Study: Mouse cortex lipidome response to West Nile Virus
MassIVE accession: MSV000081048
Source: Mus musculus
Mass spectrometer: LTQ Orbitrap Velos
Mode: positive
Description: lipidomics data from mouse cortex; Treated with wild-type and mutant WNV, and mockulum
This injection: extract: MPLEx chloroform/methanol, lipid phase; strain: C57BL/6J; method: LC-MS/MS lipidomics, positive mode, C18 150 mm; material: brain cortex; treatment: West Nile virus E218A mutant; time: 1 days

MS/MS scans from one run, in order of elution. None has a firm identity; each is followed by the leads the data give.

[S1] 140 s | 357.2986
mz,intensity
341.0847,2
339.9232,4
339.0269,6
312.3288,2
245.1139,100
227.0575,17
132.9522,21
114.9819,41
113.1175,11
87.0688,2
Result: Composition C21H41O4+; not identified further. A better scan would help confirm this. Some main peaks are unassigned, so the spectrum may be mixed.

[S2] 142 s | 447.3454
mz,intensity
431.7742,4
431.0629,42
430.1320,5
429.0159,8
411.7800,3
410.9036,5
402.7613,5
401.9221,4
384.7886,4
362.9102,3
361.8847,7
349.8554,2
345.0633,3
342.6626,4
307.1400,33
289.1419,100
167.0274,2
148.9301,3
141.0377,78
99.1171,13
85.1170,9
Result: Tentative composition C28H47O4+. A better scan would help confirm this. Some main peaks are unassigned, so the spectrum may be mixed.

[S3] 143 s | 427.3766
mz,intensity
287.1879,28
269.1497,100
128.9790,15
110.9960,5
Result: Composition C26H51O4+; not identified further. A better scan would help confirm this. Some main peaks are unassigned, so the spectrum may be mixed.

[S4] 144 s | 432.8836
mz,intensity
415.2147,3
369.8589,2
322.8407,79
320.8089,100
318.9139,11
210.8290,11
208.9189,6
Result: Reads as inorganic or metal-containing ion. A better scan would help confirm this. Estimated probability 0.73.

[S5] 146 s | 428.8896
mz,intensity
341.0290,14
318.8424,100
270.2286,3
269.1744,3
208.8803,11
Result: Composition C9H16Cl6O4P+; not identified further. A better scan would help confirm this.

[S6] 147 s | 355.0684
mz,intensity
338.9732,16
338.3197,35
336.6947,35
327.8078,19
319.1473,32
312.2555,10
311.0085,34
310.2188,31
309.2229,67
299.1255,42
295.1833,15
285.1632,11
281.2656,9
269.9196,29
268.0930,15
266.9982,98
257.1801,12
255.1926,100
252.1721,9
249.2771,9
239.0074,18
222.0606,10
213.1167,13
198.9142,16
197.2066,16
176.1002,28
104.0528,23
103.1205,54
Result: Reads as siloxane background ion. A better scan would help confirm this. Estimated probability 0.93.

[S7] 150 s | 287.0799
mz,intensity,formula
287.0798,74,precursor
224.9651,2,
177.0670,100,C7H14O3P+
97.0046,3,
Result: Tentative composition C9H21O6P2+. Estimated probability 0.67.
Ranked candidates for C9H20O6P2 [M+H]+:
  CCC1(COP(C)(=O)OC)COP(C)(=O)OC1: 0.29
  none of these: 0.71

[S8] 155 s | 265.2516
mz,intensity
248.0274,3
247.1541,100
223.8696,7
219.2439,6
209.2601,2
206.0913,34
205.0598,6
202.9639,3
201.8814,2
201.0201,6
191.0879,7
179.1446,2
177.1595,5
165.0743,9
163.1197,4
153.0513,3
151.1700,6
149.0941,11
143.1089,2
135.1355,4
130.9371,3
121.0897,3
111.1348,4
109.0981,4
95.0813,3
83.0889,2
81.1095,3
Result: Composition C18H33O+; not identified further. A better scan would help confirm this. Some main peaks are unassigned, so the spectrum may be mixed.

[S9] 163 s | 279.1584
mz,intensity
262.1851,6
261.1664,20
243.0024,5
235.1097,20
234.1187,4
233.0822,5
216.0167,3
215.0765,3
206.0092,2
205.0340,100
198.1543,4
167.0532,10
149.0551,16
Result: Tentative composition C16H23O4+. A better scan would help confirm this. Some main peaks are unassigned, so the spectrum may be mixed.

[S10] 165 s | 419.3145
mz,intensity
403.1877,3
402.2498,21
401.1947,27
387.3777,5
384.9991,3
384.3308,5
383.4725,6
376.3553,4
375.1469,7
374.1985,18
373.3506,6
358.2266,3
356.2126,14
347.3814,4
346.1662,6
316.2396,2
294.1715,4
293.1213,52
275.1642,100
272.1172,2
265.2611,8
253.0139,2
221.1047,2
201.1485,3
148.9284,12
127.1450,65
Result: Tentative composition C26H43O4+. Some main peaks are unassigned, so the spectrum may be mixed.

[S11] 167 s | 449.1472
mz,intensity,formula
449.1480,25,precursor
393.0849,100,C15H23O8P2+ (loss of C4H8)
337.0226,59,C11H15O8P2+
260.9915,15,C5H11O8P2+
147.1165,3,
Result: Tentative composition C19H31O8P2+. A better scan would help confirm this. Estimated probability 0.71.
Ranked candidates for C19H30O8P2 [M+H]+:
  CC(C)(C)c1ccc(OP2(=O)OCC3(COP(=O)(O)OC3)CO2)c(C(C)(C)C)c1: 0.32
  none of these: 0.68

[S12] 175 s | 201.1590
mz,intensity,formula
201.1592,6,precursor
184.1328,100,C10H18NO2+ (loss of NH3)
167.1062,3,
166.1222,26,C10H16NO+ (loss of H2O + NH3)
156.1379,15,C9H18NO+ (loss of CH3NO)
149.0956,6,
139.1113,12,C9H15O+ (loss of CH6N2O)
138.1273,7,C9H16N+ (loss of CH5NO2)
121.1009,18,C9H13+ (loss of CH8N2O2)
Result: Tentatively decanediamide, NC(=O)CCCCCCCCC(N)=O or a related isomer (C10H20N2O2, [M+H]+). Likely class: Fatty Acyls. Estimated probability 0.51.
Ranked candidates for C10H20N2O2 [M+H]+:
  decanediamide, NC(=O)CCCCCCCCC(N)=O: 0.39
  2-methylnonanediamide, CC(CCCCCCC(N)=O)C(N)=O: 0.03
  none of these: 0.58

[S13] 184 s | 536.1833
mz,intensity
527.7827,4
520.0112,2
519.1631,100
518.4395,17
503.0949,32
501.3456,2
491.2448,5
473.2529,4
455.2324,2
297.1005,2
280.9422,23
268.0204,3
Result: Reads as siloxane background ion. A better scan would help confirm this. Estimated probability 0.93.

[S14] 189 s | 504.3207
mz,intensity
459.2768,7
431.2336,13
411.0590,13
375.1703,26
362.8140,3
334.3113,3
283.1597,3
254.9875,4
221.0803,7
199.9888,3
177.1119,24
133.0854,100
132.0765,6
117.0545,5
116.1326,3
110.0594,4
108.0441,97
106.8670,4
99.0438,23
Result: By mass alone: 108.0441 C6H6NO+, 99.0438 C5H7O2+. Formula: undetermined. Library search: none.

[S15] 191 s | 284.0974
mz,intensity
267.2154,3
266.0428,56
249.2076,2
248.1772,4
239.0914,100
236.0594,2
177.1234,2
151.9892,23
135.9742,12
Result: Composition C10H14N5O5+; not identified further. A better scan would help confirm this.

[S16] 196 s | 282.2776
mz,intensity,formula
282.2785,100,precursor
265.2519,37,C18H33O+ (loss of NH3)
247.2413,43,C18H31+ (loss of H2O + NH3)
191.1789,6,
177.1634,7,
170.1535,6,C10H20NO+
163.1477,10,
156.1379,6,C9H18NO+
153.1271,5,C10H17O+
150.0770,27,
149.1321,16,C11H17+
142.1222,8,C8H16NO+
139.1113,7,C9H15O+
136.0615,13,
135.1165,18,C10H15+
128.1066,13,C7H14NO+
125.0958,7,C8H13O+
123.1165,7,C9H15+
121.1009,12,C9H13+
114.0911,15,C6H12NO+
111.1166,14,C8H15+
111.0802,8,C7H11O+
109.1010,12,C8H13+
107.0853,5,C8H11+
100.0755,9,C5H10NO+
97.1010,20,C7H13+
97.0647,6,C6H9O+
95.0854,13,C7H11+
Result: A weak lead: FA 18:1 amide, C18H35NO, [M+H]+. Estimated probability 0.61.

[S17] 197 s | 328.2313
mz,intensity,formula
328.2327,4,precursor
283.1745,100,C12H27O7+ (loss of C2H7N)
239.1482,8,C10H23O6+ (loss of C4H11NO)
233.0355,3,
221.1374,3,
195.1222,8,C8H19O5+
177.1116,30,C8H17O4+
134.0889,2,
133.0856,93,C6H13O3+
Result: C14H34NO7+; most likely C14H30O7 as [M+NH4]+. No structure assigned. Likely class: Organooxygen compounds. Estimated probability 0.81.
Ranked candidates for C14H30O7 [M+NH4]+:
  CCOCCOCCOCCOCCOCCOCCO: 0.29
  none of these: 0.71

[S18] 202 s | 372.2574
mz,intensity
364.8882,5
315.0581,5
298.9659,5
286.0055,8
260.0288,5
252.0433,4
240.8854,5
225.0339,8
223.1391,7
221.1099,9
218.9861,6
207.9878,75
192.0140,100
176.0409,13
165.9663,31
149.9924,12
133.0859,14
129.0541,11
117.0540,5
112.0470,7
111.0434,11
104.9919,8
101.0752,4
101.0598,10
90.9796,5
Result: By mass alone: 133.0859 C6H13O3+, 101.0598 C5H9O2+. Formula: undetermined. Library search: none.

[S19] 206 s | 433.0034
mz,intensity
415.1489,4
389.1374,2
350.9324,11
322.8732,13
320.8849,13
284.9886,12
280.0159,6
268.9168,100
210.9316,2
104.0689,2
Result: Reads as inorganic or metal-containing ion. A better scan would help confirm this. Estimated probability 0.78.
